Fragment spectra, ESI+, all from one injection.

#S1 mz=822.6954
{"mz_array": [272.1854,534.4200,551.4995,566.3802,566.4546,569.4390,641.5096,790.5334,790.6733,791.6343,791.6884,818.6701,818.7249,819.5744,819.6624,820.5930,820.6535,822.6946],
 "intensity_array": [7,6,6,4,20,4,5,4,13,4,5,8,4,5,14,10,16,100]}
Mass differences fit CH4O to 790.6733. RT = 9.7 min

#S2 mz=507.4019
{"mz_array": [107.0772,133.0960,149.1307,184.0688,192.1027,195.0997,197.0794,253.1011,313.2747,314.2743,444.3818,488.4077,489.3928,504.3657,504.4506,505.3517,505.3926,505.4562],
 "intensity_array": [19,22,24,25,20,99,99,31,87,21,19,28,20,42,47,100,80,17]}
Mass differences fit H2O to 489.3928. RT = 8.0 min

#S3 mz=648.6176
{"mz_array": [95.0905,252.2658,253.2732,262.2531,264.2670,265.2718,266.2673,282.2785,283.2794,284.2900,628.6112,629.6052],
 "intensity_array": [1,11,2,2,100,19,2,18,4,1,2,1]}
Likely the lipid Cer 42:3;O2 (C42H79NO3, [M+H]+). The selected precursor is its M+2 isotope peak. (p = 0.82). RT = 10.7 min

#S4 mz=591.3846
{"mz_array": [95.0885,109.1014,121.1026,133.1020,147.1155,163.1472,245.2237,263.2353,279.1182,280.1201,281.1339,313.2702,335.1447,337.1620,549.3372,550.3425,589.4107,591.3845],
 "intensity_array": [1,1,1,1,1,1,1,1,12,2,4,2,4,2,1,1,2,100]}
Mass differences fit C3H6 to 549.3372. Low-mass fragments fit 121.1026 C9H13+, 109.1014 C8H13+. RT = 8.1 min

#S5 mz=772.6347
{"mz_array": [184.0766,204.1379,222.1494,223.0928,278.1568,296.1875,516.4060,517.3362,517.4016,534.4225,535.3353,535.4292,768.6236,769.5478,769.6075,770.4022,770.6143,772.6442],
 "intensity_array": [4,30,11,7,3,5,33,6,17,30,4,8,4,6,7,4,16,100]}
Unknown. RT = 10.8 min

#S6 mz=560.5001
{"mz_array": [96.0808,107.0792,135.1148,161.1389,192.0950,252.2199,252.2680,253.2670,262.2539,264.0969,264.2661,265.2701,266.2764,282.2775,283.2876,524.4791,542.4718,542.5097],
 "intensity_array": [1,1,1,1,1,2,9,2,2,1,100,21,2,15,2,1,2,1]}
A weak lead: Cer 36:4;O2, C36H65NO3, [M+H]+. (p = 0.56). RT = 8.8 min

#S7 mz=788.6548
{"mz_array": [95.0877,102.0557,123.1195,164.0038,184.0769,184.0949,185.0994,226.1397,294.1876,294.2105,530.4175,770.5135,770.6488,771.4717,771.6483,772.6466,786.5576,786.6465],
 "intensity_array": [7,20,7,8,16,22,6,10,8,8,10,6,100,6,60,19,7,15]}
Mass differences fit H2O to 770.6488. Low-mass fragments fit 102.0557 C4H8NO2+. RT = 10.9 min

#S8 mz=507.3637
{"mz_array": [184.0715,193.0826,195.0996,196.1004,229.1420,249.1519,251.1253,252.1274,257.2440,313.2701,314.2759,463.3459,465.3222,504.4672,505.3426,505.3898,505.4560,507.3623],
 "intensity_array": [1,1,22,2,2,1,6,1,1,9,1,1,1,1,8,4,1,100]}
Tentative composition C28H52NaO6+. RT = 8.1 min

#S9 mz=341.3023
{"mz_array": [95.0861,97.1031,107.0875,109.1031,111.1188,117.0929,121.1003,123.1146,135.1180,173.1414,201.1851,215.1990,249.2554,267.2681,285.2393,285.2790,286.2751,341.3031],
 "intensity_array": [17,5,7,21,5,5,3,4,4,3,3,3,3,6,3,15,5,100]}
Mass differences fit C4H8 to 285.2393. Low-mass fragments fit 135.1180 C10H15+, 95.0861 C7H11+. RT = 7.7 min

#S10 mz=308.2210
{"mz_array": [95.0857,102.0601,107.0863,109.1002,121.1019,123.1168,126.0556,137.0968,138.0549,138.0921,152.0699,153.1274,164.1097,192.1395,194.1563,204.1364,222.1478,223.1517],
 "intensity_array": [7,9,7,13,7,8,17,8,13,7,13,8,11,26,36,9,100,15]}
Tentative composition C18H30NO3+. (p = 0.53). RT = 6.5 min

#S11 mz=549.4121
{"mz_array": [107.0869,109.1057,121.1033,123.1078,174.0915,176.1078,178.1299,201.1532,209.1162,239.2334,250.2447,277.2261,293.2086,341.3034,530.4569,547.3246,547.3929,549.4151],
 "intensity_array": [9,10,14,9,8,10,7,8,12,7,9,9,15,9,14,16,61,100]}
Low-mass fragments fit 107.0869 C8H11+. RT = 8.6 min

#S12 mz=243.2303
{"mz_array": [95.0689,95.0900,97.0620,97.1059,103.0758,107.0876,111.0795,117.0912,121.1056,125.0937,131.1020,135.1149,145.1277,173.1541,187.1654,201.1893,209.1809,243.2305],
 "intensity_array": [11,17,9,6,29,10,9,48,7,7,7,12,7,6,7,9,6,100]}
Mass differences fit C4H8 to 187.1654. [M+H]+ of C15H30O2; a weak lead is Methyl tetradecanoate, CCCCCCCCCCCCCC(=O)OC or something close to it. RT = 7.8 min

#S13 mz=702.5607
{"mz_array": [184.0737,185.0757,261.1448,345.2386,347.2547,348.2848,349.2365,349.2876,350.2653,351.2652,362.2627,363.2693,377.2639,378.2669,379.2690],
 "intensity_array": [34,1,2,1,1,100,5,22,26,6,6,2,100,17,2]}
Candidate ion formulas, none certain: C43H76NO6+ 0.12. RT = 6.9 min

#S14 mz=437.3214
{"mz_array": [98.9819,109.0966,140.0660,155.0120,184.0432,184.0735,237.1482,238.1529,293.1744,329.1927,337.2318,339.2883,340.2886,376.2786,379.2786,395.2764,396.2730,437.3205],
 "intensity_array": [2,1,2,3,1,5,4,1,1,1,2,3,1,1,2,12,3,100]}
Mass differences fit C3H6 to 395.2764. RT = 6.7 min

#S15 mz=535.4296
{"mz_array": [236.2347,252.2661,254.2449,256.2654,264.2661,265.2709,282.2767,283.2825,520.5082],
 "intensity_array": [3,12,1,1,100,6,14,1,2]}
Candidate ion formulas, none certain: C28H59N2O7+ 0.12. RT = 9.5 min

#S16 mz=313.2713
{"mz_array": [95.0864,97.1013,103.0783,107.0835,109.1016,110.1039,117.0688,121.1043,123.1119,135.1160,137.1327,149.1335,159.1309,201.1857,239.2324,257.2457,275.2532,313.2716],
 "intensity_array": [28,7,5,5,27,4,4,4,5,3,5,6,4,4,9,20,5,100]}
A weak lead: MG 16:0, C19H38O4, [M+H-H2O]+. (p = 0.68). RT = 7.0 min

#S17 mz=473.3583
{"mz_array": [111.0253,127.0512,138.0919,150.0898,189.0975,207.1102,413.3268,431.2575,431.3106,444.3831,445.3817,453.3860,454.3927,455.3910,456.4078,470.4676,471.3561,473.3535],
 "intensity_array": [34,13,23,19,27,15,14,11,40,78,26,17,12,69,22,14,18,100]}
Mass differences fit C3H6 to 431.3106. RT = 8.6 min

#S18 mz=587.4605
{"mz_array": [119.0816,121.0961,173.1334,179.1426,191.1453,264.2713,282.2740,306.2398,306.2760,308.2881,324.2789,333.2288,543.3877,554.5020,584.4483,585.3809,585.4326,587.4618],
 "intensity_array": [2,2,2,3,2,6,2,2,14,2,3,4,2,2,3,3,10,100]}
Tentative composition C35H64NaO5+. This scan alone may not settle the call. RT = 9.5 min

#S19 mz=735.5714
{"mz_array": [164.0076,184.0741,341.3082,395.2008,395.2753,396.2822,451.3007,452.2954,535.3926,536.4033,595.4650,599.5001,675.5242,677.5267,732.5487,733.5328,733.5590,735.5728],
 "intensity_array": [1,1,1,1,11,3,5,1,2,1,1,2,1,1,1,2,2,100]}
Ion C42H80NaO8+, likely [M+Na]+ of C42H80O8; structure open. (p = 0.87). RT = 9.0 min

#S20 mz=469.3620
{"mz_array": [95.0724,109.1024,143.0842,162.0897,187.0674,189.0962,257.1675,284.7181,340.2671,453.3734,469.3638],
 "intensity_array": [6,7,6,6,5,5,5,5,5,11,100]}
Tentative composition C31H49O3+. Possibly formed in the source. RT = 8.8 min

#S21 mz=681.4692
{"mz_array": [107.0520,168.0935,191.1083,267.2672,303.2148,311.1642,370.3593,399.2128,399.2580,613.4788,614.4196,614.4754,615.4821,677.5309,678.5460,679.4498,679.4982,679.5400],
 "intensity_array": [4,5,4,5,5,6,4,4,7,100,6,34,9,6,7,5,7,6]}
Candidate ion formulas, none certain: C35H70O10P+ 0.09. RT = 9.5 min

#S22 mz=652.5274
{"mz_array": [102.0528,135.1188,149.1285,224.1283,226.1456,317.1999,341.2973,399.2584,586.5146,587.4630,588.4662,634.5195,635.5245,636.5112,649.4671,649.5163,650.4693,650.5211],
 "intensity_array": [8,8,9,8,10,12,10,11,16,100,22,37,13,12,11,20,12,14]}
Mass differences fit H2O to 634.5195. Low-mass fragments fit 102.0528 C4H8NO2+. RT = 9.4 min

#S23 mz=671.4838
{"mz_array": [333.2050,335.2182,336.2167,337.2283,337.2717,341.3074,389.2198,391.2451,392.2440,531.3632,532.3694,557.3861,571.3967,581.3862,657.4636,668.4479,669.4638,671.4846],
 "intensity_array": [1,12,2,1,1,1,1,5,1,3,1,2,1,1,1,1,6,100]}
Tentative composition C39H68NaO7+. RT = 8.5 min

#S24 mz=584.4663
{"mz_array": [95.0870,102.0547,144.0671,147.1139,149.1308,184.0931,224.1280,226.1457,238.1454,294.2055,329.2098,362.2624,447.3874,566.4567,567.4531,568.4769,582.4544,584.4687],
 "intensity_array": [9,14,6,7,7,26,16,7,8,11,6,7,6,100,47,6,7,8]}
Mass differences fit H2O to 566.4567. Low-mass fragments fit 102.0547 C4H8NO2+, 95.0870 C7H11+. RT = 8.6 min

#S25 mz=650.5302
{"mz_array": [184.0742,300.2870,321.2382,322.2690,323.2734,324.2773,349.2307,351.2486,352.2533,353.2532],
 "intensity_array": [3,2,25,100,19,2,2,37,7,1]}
Candidate ion formulas, none certain: C34H72N3O8+ 0.13. RT = 6.7 min

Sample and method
Source given for the study: animalia
MS platform: maXis
Preparation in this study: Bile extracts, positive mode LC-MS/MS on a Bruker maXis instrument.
Method: positive mode LC-MS/MS, maXis
Material: bile
Title: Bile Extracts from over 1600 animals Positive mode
